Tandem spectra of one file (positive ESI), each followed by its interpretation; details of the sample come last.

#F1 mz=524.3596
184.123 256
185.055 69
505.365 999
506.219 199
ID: Tentative composition C26H53NO7P+. What was isolated is the M+2 isotope of that ion. Observed at 459 s.

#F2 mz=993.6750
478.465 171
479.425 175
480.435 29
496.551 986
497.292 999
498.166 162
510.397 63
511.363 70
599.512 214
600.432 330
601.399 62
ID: Tentative composition C48H101N2O14P2+. What was isolated is the M+2 isotope of that ion. Confidence 0.56. Observed at 446 s.

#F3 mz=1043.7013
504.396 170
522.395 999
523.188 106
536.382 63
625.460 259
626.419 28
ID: Ion formula C52H105N2O14P2+; adduct and structure open. A better scan would help confirm this. Some main peaks are unassigned, so the spectrum may be mixed. Observed at 459 s.

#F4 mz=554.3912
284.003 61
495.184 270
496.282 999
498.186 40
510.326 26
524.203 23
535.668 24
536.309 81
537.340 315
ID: Tentative composition C26H57N3O7P+. A better scan would help confirm this. Some main peaks are unassigned, so the spectrum may be mixed. Observed at 455 s.

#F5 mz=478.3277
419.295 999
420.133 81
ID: Ion formula C24H49NO6P+; adduct and structure open. A better scan would help confirm this. Observed at 444 s.

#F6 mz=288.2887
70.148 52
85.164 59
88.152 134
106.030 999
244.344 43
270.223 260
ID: Ion formula C17H38NO2+; adduct and structure open. A better scan would help confirm this. Observed at 444 s.

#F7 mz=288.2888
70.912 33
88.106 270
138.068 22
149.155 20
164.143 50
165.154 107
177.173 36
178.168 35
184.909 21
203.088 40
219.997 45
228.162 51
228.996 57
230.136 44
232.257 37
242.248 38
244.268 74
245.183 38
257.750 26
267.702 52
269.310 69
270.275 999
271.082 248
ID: Tentative composition C17H38NO2+. Observed at 466 s.

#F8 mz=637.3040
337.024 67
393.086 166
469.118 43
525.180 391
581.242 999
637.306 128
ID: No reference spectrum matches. Candidate ion formulas, none certain: C29H49O15+ 0.89. Mass differences fit C4H8 to 581.242. Observed at 467 s.

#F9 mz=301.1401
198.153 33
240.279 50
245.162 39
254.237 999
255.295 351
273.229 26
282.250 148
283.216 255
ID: Tentative composition C16H22NaO4+. Some main peaks are unassigned, so the spectrum may be mixed. Observed at 434 s.

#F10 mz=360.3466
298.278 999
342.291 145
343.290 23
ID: Tentative composition C21H46NO3+. Observed at 496 s.

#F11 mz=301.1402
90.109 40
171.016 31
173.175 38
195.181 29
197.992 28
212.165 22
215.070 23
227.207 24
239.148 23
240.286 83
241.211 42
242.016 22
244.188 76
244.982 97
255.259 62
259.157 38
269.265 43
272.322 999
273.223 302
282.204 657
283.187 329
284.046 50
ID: Ion formula C16H22NaO4+; adduct and structure open. This ion alone may not settle the call. Some main peaks are unassigned, so the spectrum may be mixed. Observed at 482 s.

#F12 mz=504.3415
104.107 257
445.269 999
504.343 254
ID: Tentatively the lipid LPC O-16:0 (C24H52NO6P, [M+Na]+). Confidence 0.63. Observed at 490 s.

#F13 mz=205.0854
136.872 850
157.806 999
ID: Tentative composition C12H13O3+. A better scan would help confirm this. Observed at 450 s.

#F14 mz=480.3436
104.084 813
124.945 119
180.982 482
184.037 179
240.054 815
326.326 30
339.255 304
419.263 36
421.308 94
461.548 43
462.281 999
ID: Tentative composition C24H51NO6P+. Observed at 480 s.

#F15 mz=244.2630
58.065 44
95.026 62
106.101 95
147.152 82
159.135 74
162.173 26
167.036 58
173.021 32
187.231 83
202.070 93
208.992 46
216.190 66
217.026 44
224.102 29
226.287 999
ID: Tentative composition C15H34NO+. A better scan would help confirm this. Some main peaks are unassigned, so the spectrum may be mixed. Observed at 440 s.

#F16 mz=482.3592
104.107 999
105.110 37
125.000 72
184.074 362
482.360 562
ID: Probably LPC O-16:0, C24H52NO6P, as [M+H]+. Confidence 0.89. Observed at 485 s.

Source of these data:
Sample origin: Homo sapiens
Sample: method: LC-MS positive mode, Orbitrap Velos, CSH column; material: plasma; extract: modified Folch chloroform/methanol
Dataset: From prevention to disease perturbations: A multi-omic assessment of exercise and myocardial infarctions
